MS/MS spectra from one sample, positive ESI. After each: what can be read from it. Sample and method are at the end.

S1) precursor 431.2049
59.0496 , 89 [C3H7O+]
74.0966 , 86
81.0701 , 80 [C6H9+]
93.0698 , 64 [C7H9+]
95.0855 , 64 [C7H11+]
105.0336 , 221 [C7H5O+]
107.0855 , 72 [C8H11+]
109.1014 , 69 [C8H13+]
119.0856 , 303 [C9H11+]
133.0649 , 105 [C9H9O+]
135.0442 , 82 [C8H7O2+]
135.0804 , 126 [C9H11O+]
145.0649 , 293 [C10H9O+]
149.0598 , 999 [C9H9O2+]
150.0632 , 79
163.0755 , 157 [C10H11O2+]
189.0909 , 90 [C12H13O2+]
221.1175 , 362 [C13H17O3+]
239.1274 , 175 [C13H19O4+]
265.1432 , 930 [C15H21O4+]
266.1469 , 153
343.1548 , 135 [C20H23O5+ loss of C4H8O2]
What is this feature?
Ion formula probably C24H31O7+. RT = 3.7 min

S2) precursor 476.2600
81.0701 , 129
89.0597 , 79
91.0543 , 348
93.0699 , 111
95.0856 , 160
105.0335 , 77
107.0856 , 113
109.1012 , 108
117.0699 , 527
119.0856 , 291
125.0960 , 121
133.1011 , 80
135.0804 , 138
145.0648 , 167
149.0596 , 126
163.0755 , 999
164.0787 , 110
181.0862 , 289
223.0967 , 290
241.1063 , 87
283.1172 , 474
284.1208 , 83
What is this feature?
Fragments with one fitting formula: 133.1011 C10H13+, 119.0856 C9H11+, 117.0699 C9H9+, 109.1012 C8H13+, 107.0856 C8H11+, 95.0856 C7H11+, 93.0699 C7H9+, 91.0543 C7H7+, 89.0597 C4H9O2+, 81.0701 C6H9+. Possible markers: 91.0543 (benzyl or tropylium). RT = 3.7 min

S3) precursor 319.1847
55.0548 , 339 [C4H7+]
56.0500 , 423 [C3H6N+]
56.0626 , 170
57.0704 , 135 [C4H9+]
71.0131 , 156 [C3H3O2+]
81.0700 , 108 [C6H9+]
83.0493 , 510 [C5H7O+]
83.0857 , 153 [C6H11+]
84.0445 , 925 [C4H6NO+]
85.0649 , 82 [C5H9O+]
86.0601 , 319 [C4H8NO+]
89.0234 , 993 [C3H5O3+]
107.0855 , 238 [C8H11+]
115.0390 , 134 [C5H7O3+]
122.1090 , 386
123.1169 , 999 [C9H15+]
124.1202 , 102
125.0961 , 578 [C8H13O+]
139.1118 , 85 [C9H15O+]
140.1196 , 150
145.0860 , 276 [C7H13O3+]
170.1176 , 297 [C9H16NO2+]
Which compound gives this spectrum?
Ion formula probably C14H27N2O6+. This ion alone may not settle the call. RT = 3.8 min

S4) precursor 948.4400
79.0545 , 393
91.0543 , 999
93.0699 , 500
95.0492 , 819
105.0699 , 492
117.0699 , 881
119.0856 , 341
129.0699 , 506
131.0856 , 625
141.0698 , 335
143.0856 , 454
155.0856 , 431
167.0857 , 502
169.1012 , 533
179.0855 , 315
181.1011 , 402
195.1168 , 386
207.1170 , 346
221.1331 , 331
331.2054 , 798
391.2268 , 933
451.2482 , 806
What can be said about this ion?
Fragments with one fitting formula: 169.1012 C13H13+, 155.0856 C12H11+, 143.0856 C11H11+, 141.0698 C11H9+, 131.0856 C10H11+, 129.0699 C10H9+, 119.0856 C9H11+, 117.0699 C9H9+, 105.0699 C8H9+, 93.0699 C7H9+, 91.0543 C7H7+, 79.0545 C6H7+. Possible markers: 91.0543 (benzyl or tropylium). RT = 3.8 min

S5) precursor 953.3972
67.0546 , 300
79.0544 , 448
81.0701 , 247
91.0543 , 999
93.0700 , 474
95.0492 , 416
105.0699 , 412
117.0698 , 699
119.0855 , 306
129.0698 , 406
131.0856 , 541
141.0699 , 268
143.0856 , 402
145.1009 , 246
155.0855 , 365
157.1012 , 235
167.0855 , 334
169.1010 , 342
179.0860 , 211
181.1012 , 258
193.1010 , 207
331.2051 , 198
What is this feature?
Fragments with one fitting formula: 169.1010 C13H13+, 157.1012 C12H13+, 155.0855 C12H11+, 145.1009 C11H13+, 143.0856 C11H11+, 141.0699 C11H9+, 131.0856 C10H11+, 129.0698 C10H9+, 119.0855 C9H11+, 117.0698 C9H9+, 105.0699 C8H9+, 93.0700 C7H9+, 91.0543 C7H7+, 81.0701 C6H9+, 79.0544 C6H7+, 67.0546 C5H7+. Possible markers: 91.0543 (benzyl or tropylium). RT = 3.8 min

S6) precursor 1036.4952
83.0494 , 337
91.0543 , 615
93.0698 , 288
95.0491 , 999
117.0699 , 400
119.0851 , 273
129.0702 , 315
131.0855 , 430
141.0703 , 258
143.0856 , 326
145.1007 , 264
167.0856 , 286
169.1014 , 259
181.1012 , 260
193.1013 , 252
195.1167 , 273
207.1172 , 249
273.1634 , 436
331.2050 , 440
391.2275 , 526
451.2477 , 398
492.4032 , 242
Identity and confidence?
Fragments with one fitting formula: 169.1014 C13H13+, 145.1007 C11H13+, 143.0856 C11H11+, 141.0703 C11H9+, 131.0855 C10H11+, 129.0702 C10H9+, 119.0851 C9H11+, 117.0699 C9H9+, 93.0698 C7H9+, 91.0543 C7H7+. Possible markers: 91.0543 (benzyl or tropylium). RT = 3.8 min

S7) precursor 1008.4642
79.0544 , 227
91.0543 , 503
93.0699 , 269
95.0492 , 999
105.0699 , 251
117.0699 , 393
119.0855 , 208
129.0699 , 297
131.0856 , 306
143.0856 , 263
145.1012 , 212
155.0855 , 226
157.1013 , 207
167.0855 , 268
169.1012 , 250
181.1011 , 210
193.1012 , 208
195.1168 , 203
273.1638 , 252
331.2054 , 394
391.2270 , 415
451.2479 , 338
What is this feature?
Fragments with one fitting formula: 169.1012 C13H13+, 157.1013 C12H13+, 155.0855 C12H11+, 145.1012 C11H13+, 143.0856 C11H11+, 131.0856 C10H11+, 129.0699 C10H9+, 119.0855 C9H11+, 117.0699 C9H9+, 105.0699 C8H9+, 93.0699 C7H9+, 91.0543 C7H7+, 79.0544 C6H7+. Possible markers: 91.0543 (benzyl or tropylium). RT = 3.8 min

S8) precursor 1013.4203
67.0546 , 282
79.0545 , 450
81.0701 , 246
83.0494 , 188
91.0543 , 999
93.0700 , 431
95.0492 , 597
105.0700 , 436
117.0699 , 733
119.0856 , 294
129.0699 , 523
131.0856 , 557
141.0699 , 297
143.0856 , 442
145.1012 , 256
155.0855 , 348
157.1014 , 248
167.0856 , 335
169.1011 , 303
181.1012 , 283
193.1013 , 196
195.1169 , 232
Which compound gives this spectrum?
Fragments with one fitting formula: 169.1011 C13H13+, 157.1014 C12H13+, 155.0855 C12H11+, 145.1012 C11H13+, 143.0856 C11H11+, 141.0699 C11H9+, 131.0856 C10H11+, 129.0699 C10H9+, 119.0856 C9H11+, 117.0699 C9H9+, 105.0700 C8H9+, 93.0700 C7H9+, 91.0543 C7H7+, 83.0494 C5H7O+, 81.0701 C6H9+, 79.0545 C6H7+, 67.0546 C5H7+. Possible markers: 91.0543 (benzyl or tropylium). RT = 3.8 min

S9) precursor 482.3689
57.0340 , 999 [C3H5O+]
59.0496 , 262 [C3H7O+]
81.0701 , 89 [C6H9+]
89.0598 , 42 [C4H9O2+]
95.0856 , 35
97.0649 , 39
97.1012 , 36
99.0805 , 209 [C6H11O+]
101.0961 , 57 [C6H13O+]
109.1012 , 34
115.0754 , 149 [C6H11O2+]
117.0909 , 85 [C6H13O2+]
125.0962 , 47 [C8H13O+]
149.0600 , 50 [C9H9O2+]
157.1224 , 447 [C9H17O2+]
158.1259 , 38
163.0753 , 53 [C10H11O2+]
175.1327 , 40 [C9H19O3+]
183.1013 , 36
189.1118 , 34
215.1637 , 40 [C12H23O3+]
447.3520 , 43
What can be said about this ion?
C24H52NO8+; most likely C24H48O8 as [M+NH4]+. No structure assigned. RT = 3.8 min.
Possible structures for C24H48O8 [M+NH4]+ (probability): C=CCOCC(C)OCC(C)OCC(C)OCC(C)OCC(C)OCC(C)OCC(C)O (in silico), p=0.10; 1,5,9,13,17,21,25,29-octaoxacyclodotriacontane, C1COCCCOCCCOCCCOCCCOCCCOCCCOCCCOC1, p=0.08; not listed, p=0.82

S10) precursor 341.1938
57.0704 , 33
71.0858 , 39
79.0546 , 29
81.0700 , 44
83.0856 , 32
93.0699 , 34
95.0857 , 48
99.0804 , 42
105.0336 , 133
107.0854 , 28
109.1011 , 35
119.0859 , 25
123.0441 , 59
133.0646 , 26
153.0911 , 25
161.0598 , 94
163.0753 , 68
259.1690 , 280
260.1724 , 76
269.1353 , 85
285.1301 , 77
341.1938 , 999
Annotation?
Mass differences fit C4H8 to 285.1301. Fragments with one fitting formula: 119.0859 C9H11+, 109.1011 C8H13+, 107.0854 C8H11+, 95.0857 C7H11+, 93.0699 C7H9+, 83.0856 C6H11+, 81.0700 C6H9+, 79.0546 C6H7+, 71.0858 C5H11+, 57.0704 C4H9+. Tentative formulas, best first: C18H29O6+ 0.09. RT = 3.8 min

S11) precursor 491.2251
59.0495 , 32 [C3H7O+]
81.0701 , 47 [C6H9+]
89.0597 , 45 [C4H9O2+]
93.0697 , 36 [C7H9+]
95.0856 , 62 [C7H11+]
97.0648 , 35 [C6H9O+]
105.0334 , 72 [C7H5O+]
107.0856 , 54 [C8H11+]
109.1012 , 60 [C8H13+]
119.0855 , 35 [C9H11+]
121.1012 , 32 [C9H13+]
125.0958 , 42 [C8H13O+]
133.1010 , 40 [C10H13+]
149.0598 , 185 [C9H9O2+]
157.0838 , 43 [C6H14NaO3+]
163.0752 , 94 [C10H11O2+]
175.0753 , 55 [C11H11O2+]
261.1098 , 68 [C13H18NaO4+]
271.1149 , 200 [C11H20NaO6+]
369.1899 , 75
375.1422 , 121 [C18H24NaO7+]
491.2247 , 999 [C24H36NaO9+ (precursor)]
Best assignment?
C24H36NaO9+; most likely C24H36O9 as [M+Na]+. No structure assigned. Likely class: Benzene and substituted derivatives. RT = 3.8 min

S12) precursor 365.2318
67.0547 , 64 [C5H7+]
69.0703 , 65 [C5H9+]
71.0859 , 109 [C5H11+]
81.0701 , 105 [C6H9+]
83.0857 , 90 [C6H11+]
95.0855 , 110 [C7H11+]
99.0804 , 90 [C6H11O+]
105.0336 , 102 [C7H5O+]
107.0855 , 72 [C8H11+]
109.1011 , 106 [C8H13+]
139.1117 , 130 [C9H15O+]
149.0598 , 237 [C9H9O2+]
163.0754 , 166 [C10H11O2+]
193.1223 , 999 [C12H17O2+]
194.1258 , 122
197.1901 , 255 [C13H25O+]
211.0942 , 148 [C9H16NaO4+]
237.1093 , 112 [C11H18NaO4+]
249.1096 , 301 [C12H18NaO4+]
249.1468 , 122 [C13H22NaO3+]
291.1955 , 89 [C18H27O3+ loss of CH7NaO2]
365.2313 , 650 [C19H34NaO5+ (precursor)]
Which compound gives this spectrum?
Ion formula probably C19H34NaO5+. This ion alone may not settle the call. RT = 3.8 min

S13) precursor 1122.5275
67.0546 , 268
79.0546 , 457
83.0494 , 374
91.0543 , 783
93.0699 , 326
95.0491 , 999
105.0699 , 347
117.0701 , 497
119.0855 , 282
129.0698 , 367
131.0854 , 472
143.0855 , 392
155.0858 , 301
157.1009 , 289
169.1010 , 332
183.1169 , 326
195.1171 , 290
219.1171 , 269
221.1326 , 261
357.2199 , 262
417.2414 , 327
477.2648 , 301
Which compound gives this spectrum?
Fragments with one fitting formula: 169.1010 C13H13+, 157.1009 C12H13+, 155.0858 C12H11+, 143.0855 C11H11+, 131.0854 C10H11+, 129.0698 C10H9+, 119.0855 C9H11+, 117.0701 C9H9+, 105.0699 C8H9+, 93.0699 C7H9+, 91.0543 C7H7+, 79.0546 C6H7+, 67.0546 C5H7+. Possible markers: 91.0543 (benzyl or tropylium). RT = 3.8 min

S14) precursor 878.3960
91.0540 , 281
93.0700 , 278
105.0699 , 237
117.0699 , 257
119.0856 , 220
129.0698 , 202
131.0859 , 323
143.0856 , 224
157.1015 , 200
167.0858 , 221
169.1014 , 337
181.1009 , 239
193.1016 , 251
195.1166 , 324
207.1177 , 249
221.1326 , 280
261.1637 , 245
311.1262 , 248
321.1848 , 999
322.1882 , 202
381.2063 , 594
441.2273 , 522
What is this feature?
Fragments with one fitting formula: 169.1014 C13H13+, 157.1015 C12H13+, 143.0856 C11H11+, 131.0859 C10H11+, 129.0698 C10H9+, 119.0856 C9H11+, 117.0699 C9H9+, 105.0699 C8H9+, 93.0700 C7H9+, 91.0540 C7H7+. Possible markers: 91.0540 (benzyl or tropylium). RT = 3.8 min

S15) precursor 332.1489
105.0333 , 131 [C7H5O+]
149.0594 , 999 [C9H9O2+]
150.0627 , 102
What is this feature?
Tentatively Diethylene glycol dibenzoate, O=C(OCCOCCOC(=O)c1ccccc1)c1ccccc1 (C18H18O5, [M+NH4]+). RT = 3.8 min.
Possible structures for C18H18O5 [M+NH4]+ (probability): Diethylene glycol dibenzoate, O=C(OCCOCCOC(=O)c1ccccc1)c1ccccc1, p=0.70; not listed, p=0.30

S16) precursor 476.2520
55.0183 , 58 [C3H3O+]
74.0967 , 120
81.0701 , 45 [C6H9+]
91.0543 , 228 [C7H7+]
95.0856 , 54 [C7H11+]
105.0336 , 85 [C7H5O+]
107.0856 , 48 [C8H11+]
109.1013 , 53 [C8H13+]
117.0699 , 317 [C9H9+]
119.0854 , 150 [C9H11+]
125.0963 , 43 [C8H13O+]
135.0805 , 93 [C9H11O+]
145.0649 , 163 [C10H9O+]
149.0598 , 148 [C9H9O2+]
163.0754 , 999 [C10H11O2+]
164.0791 , 107
181.0861 , 150 [C10H13O3+]
199.0965 , 53 [C10H15O4+]
223.0967 , 247 [C12H15O4+]
241.1074 , 69 [C12H17O5+]
283.1172 , 372 [C14H19O6+]
284.1221 , 59
What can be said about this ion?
Ion formula probably C22H38NO10+. RT = 3.8 min

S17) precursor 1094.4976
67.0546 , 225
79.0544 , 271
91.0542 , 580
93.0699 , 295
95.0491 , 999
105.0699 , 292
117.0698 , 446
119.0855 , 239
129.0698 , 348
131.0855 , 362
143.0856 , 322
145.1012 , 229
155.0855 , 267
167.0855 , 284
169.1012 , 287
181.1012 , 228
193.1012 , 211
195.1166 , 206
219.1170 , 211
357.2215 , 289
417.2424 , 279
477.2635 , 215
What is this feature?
Fragments with one fitting formula: 169.1012 C13H13+, 155.0855 C12H11+, 145.1012 C11H13+, 143.0856 C11H11+, 131.0855 C10H11+, 129.0698 C10H9+, 119.0855 C9H11+, 117.0698 C9H9+, 105.0699 C8H9+, 93.0699 C7H9+, 91.0542 C7H7+, 79.0544 C6H7+, 67.0546 C5H7+. Possible markers: 91.0542 (benzyl or tropylium). RT = 3.8 min

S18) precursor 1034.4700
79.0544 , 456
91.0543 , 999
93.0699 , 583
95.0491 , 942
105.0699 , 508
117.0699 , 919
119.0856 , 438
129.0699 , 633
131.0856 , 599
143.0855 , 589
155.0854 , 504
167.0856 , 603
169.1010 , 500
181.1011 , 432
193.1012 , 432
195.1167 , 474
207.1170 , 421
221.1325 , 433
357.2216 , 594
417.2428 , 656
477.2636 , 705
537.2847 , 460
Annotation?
Fragments with one fitting formula: 169.1010 C13H13+, 155.0854 C12H11+, 143.0855 C11H11+, 131.0856 C10H11+, 129.0699 C10H9+, 119.0856 C9H11+, 117.0699 C9H9+, 105.0699 C8H9+, 93.0699 C7H9+, 91.0543 C7H7+, 79.0544 C6H7+. Possible markers: 91.0543 (benzyl or tropylium). RT = 3.8 min

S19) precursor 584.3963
59.0497 , 121 [C3H7O+]
81.0701 , 116 [C6H9+]
83.0858 , 61 [C6H11+]
87.0442 , 90 [C4H7O2+]
89.0597 , 134 [C4H9O2+]
93.0699 , 59 [C7H9+]
95.0853 , 104 [C7H11+]
99.0441 , 74 [C5H7O2+]
101.0598 , 999 [C5H9O2+]
101.0700 , 131
102.0631 , 67
107.0855 , 63 [C8H11+]
109.1013 , 132 [C8H13+]
125.0960 , 137 [C8H13O+]
133.0860 , 97 [C6H13O3+]
149.0598 , 227 [C9H9O2+]
165.0548 , 137 [C9H9O3+]
187.0520 , 88
197.1901 , 331 [C13H25O+]
227.1285 , 71 [C12H19O4+]
284.1887 , 572
285.1913 , 85
Identity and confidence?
Ion formula probably C28H58NO11+. The call may need more than this one scan. RT = 3.8 min

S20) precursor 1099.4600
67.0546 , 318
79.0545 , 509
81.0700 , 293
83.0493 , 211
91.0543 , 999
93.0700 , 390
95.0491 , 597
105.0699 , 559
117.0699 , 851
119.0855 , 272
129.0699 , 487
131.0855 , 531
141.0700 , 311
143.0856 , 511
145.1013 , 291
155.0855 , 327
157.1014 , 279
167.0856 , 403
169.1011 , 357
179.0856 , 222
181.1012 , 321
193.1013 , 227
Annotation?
Fragments with one fitting formula: 169.1011 C13H13+, 157.1014 C12H13+, 155.0855 C12H11+, 145.1013 C11H13+, 143.0856 C11H11+, 141.0700 C11H9+, 131.0855 C10H11+, 129.0699 C10H9+, 119.0855 C9H11+, 117.0699 C9H9+, 105.0699 C8H9+, 93.0700 C7H9+, 91.0543 C7H7+, 81.0700 C6H9+, 79.0545 C6H7+, 67.0546 C5H7+. Possible markers: 91.0543 (benzyl or tropylium). RT = 3.9 min

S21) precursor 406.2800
57.0704 , 264 [C4H9+]
67.0547 , 73 [C5H7+]
81.0701 , 59 [C6H9+]
83.0857 , 71 [C6H11+]
97.1012 , 225 [C7H13+]
105.0336 , 83 [C7H5O+]
107.0855 , 89 [C8H11+]
109.1013 , 76 [C8H13+]
125.0961 , 350 [C8H13O+]
127.1117 , 210 [C8H15O+]
149.0599 , 262 [C9H9O2+]
150.0632 , 68
171.1019 , 93 [C9H15O3+]
189.1122 , 328 [C9H17O4+]
201.1485 , 999 [C11H21O3+]
202.1520 , 134
227.1280 , 483
228.1308 , 68
245.1382 , 538 [C12H21O5+]
246.1414 , 58
371.2430 , 252 [C20H35O6+ loss of H2O + NH3]
372.2464 , 64
Best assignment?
Ion formula probably C20H40NO7+. RT = 3.9 min

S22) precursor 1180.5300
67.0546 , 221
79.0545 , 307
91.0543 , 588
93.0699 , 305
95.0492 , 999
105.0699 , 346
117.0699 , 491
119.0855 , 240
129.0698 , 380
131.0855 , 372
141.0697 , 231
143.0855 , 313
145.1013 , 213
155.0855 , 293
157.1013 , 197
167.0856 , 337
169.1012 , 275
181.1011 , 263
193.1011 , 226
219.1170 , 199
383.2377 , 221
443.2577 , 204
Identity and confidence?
Fragments with one fitting formula: 169.1012 C13H13+, 157.1013 C12H13+, 155.0855 C12H11+, 145.1013 C11H13+, 143.0855 C11H11+, 141.0697 C11H9+, 131.0855 C10H11+, 129.0698 C10H9+, 119.0855 C9H11+, 117.0699 C9H9+, 105.0699 C8H9+, 93.0699 C7H9+, 91.0543 C7H7+, 79.0545 C6H7+, 67.0546 C5H7+. Possible markers: 91.0543 (benzyl or tropylium). RT = 3.9 min

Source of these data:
Sample origin: Homo sapiens
Acquired on: Q Exactive
Study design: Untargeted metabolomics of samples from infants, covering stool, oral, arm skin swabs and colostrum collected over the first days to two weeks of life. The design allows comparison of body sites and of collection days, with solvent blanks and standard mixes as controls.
Sample: method: C18 reverse phase, positive ESI, Q Exactive; material: arm skin swab; time: day 3; extract: ethanol-water (9:1)
Keywords: SEED, untargeted metabolomics, fecal
